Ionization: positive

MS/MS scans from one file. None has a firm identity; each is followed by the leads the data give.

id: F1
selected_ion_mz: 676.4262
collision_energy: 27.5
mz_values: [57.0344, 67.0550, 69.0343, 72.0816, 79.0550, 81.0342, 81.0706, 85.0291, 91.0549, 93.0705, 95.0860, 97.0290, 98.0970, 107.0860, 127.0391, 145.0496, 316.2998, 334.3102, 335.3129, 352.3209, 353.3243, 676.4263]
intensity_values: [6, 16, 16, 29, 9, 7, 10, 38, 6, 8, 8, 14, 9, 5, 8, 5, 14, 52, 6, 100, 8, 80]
label: ["C3H5O+", "C5H7+", "C4H5O+", "C4H10N+", "C6H7+", "C5H5O+", "C6H9+", "C4H5O2+", "C7H7+", "C7H9+", "C7H11+", "C5H5O2+", "C6H12N+", "C8H11+", "C6H7O3+", "C6H9O4+", "C22H38N+", "C22H40NO+", null, "C22H42NO2+", null, "C34H62NO12+ (precursor)"]
Result: Best ion formula, uncertain: C34H62NO12+. Estimated probability 0.63.

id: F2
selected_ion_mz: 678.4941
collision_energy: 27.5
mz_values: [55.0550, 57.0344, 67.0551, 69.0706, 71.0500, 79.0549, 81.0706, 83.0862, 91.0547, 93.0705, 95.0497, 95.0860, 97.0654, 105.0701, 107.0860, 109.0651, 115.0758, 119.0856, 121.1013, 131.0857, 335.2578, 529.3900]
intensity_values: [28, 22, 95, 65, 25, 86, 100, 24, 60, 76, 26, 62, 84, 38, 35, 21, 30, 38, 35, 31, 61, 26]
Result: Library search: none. Formula: undetermined. Fragments with one fitting formula: 131.0857 C10H11+, 121.1013 C9H13+, 119.0856 C9H11+, 115.0758 C6H11O2+, 109.0651 C7H9O+, 107.0860 C8H11+, 105.0701 C8H9+, 97.0654 C6H9O+, 95.0860 C7H11+, 95.0497 C6H7O+, 93.0705 C7H9+, 91.0547 C7H7+, 83.0862 C6H11+, 79.0549 C6H7+. Often a marker: 91.0547 (benzyl or tropylium); isomers are possible.

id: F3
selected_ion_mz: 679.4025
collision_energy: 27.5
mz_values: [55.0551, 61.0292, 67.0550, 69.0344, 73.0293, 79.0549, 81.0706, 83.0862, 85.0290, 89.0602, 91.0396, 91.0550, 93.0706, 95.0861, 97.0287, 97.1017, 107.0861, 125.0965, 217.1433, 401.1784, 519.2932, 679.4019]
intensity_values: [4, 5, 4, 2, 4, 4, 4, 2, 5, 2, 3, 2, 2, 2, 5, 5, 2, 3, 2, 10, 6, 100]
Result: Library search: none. Formula candidates: C35H60NaO11+ 0.22. Fragments with one fitting formula: 125.0965 C8H13O+, 107.0861 C8H11+, 97.1017 C7H13+, 97.0287 C5H5O2+, 95.0861 C7H11+, 93.0706 C7H9+, 91.0396 C3H7O3+, 89.0602 C4H9O2+, 85.0290 C4H5O2+, 83.0862 C6H11+, 79.0549 C6H7+. Often a marker: 89.0602 (polyethylene glycol unit); isomers are possible.

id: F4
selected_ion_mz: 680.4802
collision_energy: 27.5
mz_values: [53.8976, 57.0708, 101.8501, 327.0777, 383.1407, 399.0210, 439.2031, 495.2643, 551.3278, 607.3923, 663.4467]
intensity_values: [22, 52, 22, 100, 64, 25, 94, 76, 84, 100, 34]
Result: Likely Tris(2,4-di-tert-butylphenyl)phosphate, CC(C)(C)c1ccc(OP(=O)(Oc2ccc(C(C)(C)C)cc2C(C)(C)C)Oc2ccc(C(C)(C)C)cc2C(C)(C)C)c(C(C)(C)C)c1 (C42H63O4P, [M+NH4]+).

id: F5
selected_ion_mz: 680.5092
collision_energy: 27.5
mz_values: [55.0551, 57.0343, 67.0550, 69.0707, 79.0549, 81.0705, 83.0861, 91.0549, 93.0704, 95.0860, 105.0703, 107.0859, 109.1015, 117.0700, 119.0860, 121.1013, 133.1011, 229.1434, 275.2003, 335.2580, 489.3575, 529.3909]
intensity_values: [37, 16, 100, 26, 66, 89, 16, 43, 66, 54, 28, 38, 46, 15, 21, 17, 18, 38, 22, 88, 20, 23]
label: ["C4H7+", "C3H5O+", "C5H7+", "C5H9+", "C6H7+", "C6H9+", "C6H11+", "C7H7+", "C7H9+", "C7H11+", "C8H9+", "C8H11+", "C8H13+", "C9H9+", "C9H11+", "C9H13+", "C10H13+", "C12H21O4+", "C18H27O2+", "C21H35O3+", "C30H49O5+", null]
Result: Best ion formula, uncertain: C39H70NO8+.

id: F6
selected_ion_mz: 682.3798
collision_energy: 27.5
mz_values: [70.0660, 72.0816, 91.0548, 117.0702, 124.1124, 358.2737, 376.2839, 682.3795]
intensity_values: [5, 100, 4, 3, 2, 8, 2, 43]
label: ["C4H8N+", "C4H10N+", null, null, null, null, null, "C35H56NO12+ (precursor)"]
Result: Best ion formula, uncertain: C35H56NO12+. Estimated probability 0.51.

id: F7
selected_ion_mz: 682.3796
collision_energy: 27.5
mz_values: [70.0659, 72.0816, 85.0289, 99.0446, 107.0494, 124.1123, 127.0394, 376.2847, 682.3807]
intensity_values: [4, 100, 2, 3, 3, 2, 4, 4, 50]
label: ["C4H8N+", "C4H10N+", null, null, null, null, "C6H7O3+", "C23H38NO3+", "C35H56NO12+ (precursor)"]
Result: Best ion formula, uncertain: C35H56NO12+. Estimated probability 0.51.

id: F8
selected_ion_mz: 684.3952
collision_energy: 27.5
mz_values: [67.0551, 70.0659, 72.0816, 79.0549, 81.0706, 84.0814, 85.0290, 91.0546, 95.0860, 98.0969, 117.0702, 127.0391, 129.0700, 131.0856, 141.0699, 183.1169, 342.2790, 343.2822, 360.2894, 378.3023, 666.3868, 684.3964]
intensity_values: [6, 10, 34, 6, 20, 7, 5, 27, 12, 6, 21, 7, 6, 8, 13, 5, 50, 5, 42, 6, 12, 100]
label: ["C5H7+", "C4H8N+", "C4H10N+", "C6H7+", "C6H9+", "C5H10N+", "C4H5O2+", "C7H7+", "C7H11+", "C6H12N+", "C9H9+", "C6H7O3+", "C10H9+", "C10H11+", "C11H9+", "C14H15+", "C23H36NO+", null, "C23H38NO2+", "C23H40NO3+", "C35H56NO11+", "C35H58NO12+ (precursor)"]
Result: Best ion formula, uncertain: C35H58NO12+. Estimated probability 0.78.

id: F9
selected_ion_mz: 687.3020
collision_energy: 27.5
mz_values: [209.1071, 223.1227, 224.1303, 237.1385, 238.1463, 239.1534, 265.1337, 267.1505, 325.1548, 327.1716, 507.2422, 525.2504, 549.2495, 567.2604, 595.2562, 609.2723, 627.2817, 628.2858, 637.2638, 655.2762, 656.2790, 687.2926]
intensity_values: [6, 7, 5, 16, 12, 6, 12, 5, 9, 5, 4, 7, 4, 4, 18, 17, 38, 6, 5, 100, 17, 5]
label: ["C14H13N2+", "C15H15N2+", null, "C16H17N2+", "C16H18N2+•", null, "C17H17N2O+", "C17H19N2O+", "C19H21N2O3+", "C19H23N2O3+", null, "C31H33N4O4+", null, null, "C34H35N4O6+", "C35H37N4O6+", "C35H39N4O7+", null, null, "C36H39N4O8+", null, null]
Result: C37H43N4O9+; most likely C37H42N4O9 as [M+H]+. No structure assigned. Class: Tetrapyrroles and derivatives. Estimated probability 0.81.

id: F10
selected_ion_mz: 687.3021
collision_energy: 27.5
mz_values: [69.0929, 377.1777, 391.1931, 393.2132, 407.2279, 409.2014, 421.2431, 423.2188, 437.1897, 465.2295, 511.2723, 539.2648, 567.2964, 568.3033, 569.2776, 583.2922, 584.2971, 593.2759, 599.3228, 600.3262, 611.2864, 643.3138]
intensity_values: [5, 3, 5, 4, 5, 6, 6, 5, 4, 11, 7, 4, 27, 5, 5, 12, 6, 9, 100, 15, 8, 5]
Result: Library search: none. Formula: undetermined.

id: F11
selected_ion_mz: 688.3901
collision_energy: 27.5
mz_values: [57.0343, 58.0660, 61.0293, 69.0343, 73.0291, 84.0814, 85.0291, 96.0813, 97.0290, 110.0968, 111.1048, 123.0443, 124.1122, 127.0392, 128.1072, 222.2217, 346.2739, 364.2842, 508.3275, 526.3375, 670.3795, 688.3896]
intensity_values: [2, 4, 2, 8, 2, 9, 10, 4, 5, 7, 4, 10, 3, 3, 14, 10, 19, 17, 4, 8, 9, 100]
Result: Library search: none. Formula candidates: C34H58NO13+ 0.85. If C34H58NO13+: peaks explained: 670.3795 C34H56NO12+, 526.3375 C28H48NO8+, 508.3275 C28H46NO7+, 364.2842 C22H38NO3+, 346.2739 C22H36NO2+, 222.2217 C15H28N+, 128.1072 C7H14NO+, 127.0392 C6H7O3+, 124.1122 C8H14N+, 123.0443 C7H7O2+, 110.0968 C7H12N+, 97.0290 C5H5O2+, 96.0813 C6H10N+, 85.0291 C4H5O2+, 84.0814 C5H10N+, 73.0291 C3H5O2+, 69.0343 C4H5O+, 61.0293 C2H5O2+, 58.0660 C3H8N+, 57.0343 C3H5O+. Losses from the precursor: H2O to 670.3795, C6H10O5 to 526.3375, C6H12O6 to 508.3275, C12H20O10 to 364.2842.

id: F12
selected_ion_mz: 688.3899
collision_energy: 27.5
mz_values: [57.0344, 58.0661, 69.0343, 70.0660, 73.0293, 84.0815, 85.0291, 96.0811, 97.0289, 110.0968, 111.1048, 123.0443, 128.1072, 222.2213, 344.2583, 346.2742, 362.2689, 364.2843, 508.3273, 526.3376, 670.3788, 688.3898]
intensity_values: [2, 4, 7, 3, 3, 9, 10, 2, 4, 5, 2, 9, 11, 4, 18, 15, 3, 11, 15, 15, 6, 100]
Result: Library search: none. Formula candidates: C34H58NO13+ 0.81. If C34H58NO13+: fragments: 526.3376 C28H48NO8+, 508.3273 C28H46NO7+, 364.2843 C22H38NO3+, 362.2689 C22H36NO3+, 346.2742 C22H36NO2+, 344.2583 C22H34NO2+, 222.2213 C15H28N+, 128.1072 C7H14NO+, 123.0443 C7H7O2+, 110.0968 C7H12N+, 97.0289 C5H5O2+, 96.0811 C6H10N+, 85.0291 C4H5O2+, 84.0815 C5H10N+, 73.0293 C3H5O2+, 70.0660 C4H8N+, 69.0343 C4H5O+, 58.0661 C3H8N+, 57.0344 C3H5O+. Losses from the precursor: C6H10O5 to 526.3376, C6H12O6 to 508.3273, C12H20O10 to 364.2843.

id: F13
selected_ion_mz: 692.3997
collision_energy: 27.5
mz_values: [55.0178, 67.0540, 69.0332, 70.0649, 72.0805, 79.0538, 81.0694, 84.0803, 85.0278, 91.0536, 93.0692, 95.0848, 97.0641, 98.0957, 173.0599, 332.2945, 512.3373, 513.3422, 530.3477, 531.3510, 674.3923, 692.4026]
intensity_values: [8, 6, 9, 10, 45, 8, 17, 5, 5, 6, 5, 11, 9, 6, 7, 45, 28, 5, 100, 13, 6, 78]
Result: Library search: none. Formula: undetermined. Losses from the precursor: C6H10O5 to 530.3477, C6H12O6 to 512.3373. Fragments with one fitting formula: 72.0805 C4H10N+, 70.0649 C4H8N+, 69.0332 C4H5O+, 67.0540 C5H7+, 55.0178 C3H3O+.

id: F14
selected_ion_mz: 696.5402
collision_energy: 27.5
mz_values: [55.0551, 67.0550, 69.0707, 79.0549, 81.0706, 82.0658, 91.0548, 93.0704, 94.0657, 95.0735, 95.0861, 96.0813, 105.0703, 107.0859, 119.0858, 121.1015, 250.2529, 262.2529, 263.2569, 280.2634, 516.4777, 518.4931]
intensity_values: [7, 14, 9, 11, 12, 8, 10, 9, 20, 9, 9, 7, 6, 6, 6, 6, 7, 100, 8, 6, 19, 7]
label: ["C4H7+", "C5H7+", "C5H9+", "C6H7+", "C6H9+", "C5H8N+", "C7H7+", "C7H9+", "C6H8N+", null, "C7H11+", "C6H10N+", "C8H9+", "C8H11+", "C9H11+", "C9H13+", "C17H32N+", "C18H32N+", null, "C18H34NO+", "C34H62NO2+", "C34H64NO2+"]
Result: Tentatively the lipid HexCer 34:3;O2 (C40H73NO8, [M+H]+). Estimated probability 0.55.

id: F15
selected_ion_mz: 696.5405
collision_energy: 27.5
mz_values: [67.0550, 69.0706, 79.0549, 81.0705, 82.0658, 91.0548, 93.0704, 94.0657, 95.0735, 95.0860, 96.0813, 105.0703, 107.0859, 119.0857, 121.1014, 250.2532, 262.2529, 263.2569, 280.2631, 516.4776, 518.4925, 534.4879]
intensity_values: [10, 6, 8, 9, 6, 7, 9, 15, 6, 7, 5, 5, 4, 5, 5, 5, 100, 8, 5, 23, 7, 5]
label: ["C5H7+", "C5H9+", "C6H7+", "C6H9+", "C5H8N+", "C7H7+", "C7H9+", "C6H8N+", null, "C7H11+", "C6H10N+", "C8H9+", "C8H11+", "C9H11+", "C9H13+", "C17H32N+", "C18H32N+", null, null, "C34H62NO2+", null, "C34H64NO3+"]
Result: Tentatively the lipid HexCer 34:3;O2 (C40H73NO8, [M+H]+). Estimated probability 0.56.

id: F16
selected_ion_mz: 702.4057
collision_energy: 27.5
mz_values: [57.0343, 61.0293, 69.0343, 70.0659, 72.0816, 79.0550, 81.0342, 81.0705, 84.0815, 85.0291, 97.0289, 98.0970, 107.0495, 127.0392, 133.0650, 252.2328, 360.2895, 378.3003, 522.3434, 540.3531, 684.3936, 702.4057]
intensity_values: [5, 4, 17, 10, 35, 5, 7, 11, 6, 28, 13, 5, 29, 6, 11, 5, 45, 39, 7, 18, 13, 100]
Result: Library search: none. Formula: undetermined. Losses from the precursor: C6H10O5 to 540.3531, C6H12O6 to 522.3434, C12H20O10 to 378.3003. Fragments with one fitting formula: 127.0392 C6H7O3+, 107.0495 C7H7O+, 98.0970 C6H12N+, 97.0289 C5H5O2+, 85.0291 C4H5O2+, 84.0815 C5H10N+, 81.0705 C6H9+, 81.0342 C5H5O+.

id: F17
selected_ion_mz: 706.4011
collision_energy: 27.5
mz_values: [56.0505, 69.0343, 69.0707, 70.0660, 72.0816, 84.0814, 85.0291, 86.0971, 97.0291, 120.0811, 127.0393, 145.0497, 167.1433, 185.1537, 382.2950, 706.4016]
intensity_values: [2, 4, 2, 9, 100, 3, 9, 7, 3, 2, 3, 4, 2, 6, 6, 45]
label: [null, null, null, "C4H8N+", "C4H10N+", null, "C4H5O2+", "C5H12N+", null, null, null, null, null, "C11H21O2+", "C22H40NO4+", "C34H60NO14+ (precursor)"]
Result: Best ion formula, uncertain: C34H60NO14+. Estimated probability 0.59.

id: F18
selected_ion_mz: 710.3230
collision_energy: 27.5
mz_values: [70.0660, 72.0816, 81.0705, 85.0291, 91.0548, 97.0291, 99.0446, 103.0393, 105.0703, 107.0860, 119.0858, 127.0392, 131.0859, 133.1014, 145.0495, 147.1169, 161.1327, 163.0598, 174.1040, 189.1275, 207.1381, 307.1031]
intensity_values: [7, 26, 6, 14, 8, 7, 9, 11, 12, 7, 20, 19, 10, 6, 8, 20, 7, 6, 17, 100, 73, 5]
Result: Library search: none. Formula candidates: C31H52NO17+ 0.90. If C31H52NO17+: peaks explained: 307.1031 C12H19O9+, 207.1381 C13H19O2+, 189.1275 C13H17O+, 163.0598 C6H11O5+, 161.1327 C12H17+, 147.1169 C11H15+, 145.0495 C6H9O4+, 133.1014 C10H13+, 131.0859 C10H11+, 127.0392 C6H7O3+, 119.0858 C9H11+, 107.0860 C8H11+, 105.0703 C8H9+, 103.0393 C4H7O3+, 99.0446 C5H7O2+, 97.0291 C5H5O2+, 91.0548 C7H7+, 85.0291 C4H5O2+, 81.0705 C6H9+.

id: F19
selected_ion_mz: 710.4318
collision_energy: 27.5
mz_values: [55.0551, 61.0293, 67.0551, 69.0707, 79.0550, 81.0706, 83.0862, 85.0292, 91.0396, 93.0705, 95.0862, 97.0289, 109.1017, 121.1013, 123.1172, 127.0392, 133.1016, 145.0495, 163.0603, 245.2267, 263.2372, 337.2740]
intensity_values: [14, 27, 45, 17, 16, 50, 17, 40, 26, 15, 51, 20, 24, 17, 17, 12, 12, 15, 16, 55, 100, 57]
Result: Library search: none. Formula candidates: C34H64NO14+ 0.47. Fragments with one fitting formula: 163.0603 C6H11O5+, 133.1016 C10H13+, 127.0392 C6H7O3+, 123.1172 C9H15+, 121.1013 C9H13+, 109.1017 C8H13+, 97.0289 C5H5O2+, 95.0862 C7H11+, 93.0705 C7H9+, 91.0396 C3H7O3+, 83.0862 C6H11+. Often a marker: 163.0603 (hexose oxonium); isomers are possible.

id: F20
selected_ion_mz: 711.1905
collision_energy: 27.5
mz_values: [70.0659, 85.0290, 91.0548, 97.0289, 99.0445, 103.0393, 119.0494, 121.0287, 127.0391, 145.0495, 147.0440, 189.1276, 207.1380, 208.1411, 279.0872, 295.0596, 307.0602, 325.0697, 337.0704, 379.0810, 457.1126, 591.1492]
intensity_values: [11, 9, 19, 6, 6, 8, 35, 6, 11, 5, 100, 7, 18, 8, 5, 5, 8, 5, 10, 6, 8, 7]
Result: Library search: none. Formula: undetermined. Fragments with one fitting formula: 127.0391 C6H7O3+, 103.0393 C4H7O3+, 99.0445 C5H7O2+, 97.0289 C5H5O2+, 91.0548 C7H7+, 85.0290 C4H5O2+. Often a marker: 91.0548 (benzyl or tropylium); isomers are possible.

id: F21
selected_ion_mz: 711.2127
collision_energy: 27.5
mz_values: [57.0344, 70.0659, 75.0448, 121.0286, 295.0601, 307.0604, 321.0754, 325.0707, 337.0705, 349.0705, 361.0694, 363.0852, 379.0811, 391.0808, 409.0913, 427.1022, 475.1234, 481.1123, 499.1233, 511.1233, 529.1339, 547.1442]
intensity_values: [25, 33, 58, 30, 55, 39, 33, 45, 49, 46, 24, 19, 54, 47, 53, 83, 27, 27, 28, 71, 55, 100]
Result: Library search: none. Formula: undetermined.

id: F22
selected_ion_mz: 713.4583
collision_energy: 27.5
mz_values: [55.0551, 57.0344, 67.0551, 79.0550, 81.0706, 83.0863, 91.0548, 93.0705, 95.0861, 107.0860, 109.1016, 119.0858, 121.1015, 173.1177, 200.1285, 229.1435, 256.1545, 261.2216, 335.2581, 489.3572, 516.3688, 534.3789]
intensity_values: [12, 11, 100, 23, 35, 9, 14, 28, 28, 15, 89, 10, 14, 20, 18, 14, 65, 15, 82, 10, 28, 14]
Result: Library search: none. Formula: undetermined. Fragments with one fitting formula: 173.1177 C9H17O3+, 121.1015 C9H13+, 119.0858 C9H11+, 109.1016 C8H13+, 107.0860 C8H11+, 95.0861 C7H11+, 93.0705 C7H9+, 91.0548 C7H7+.
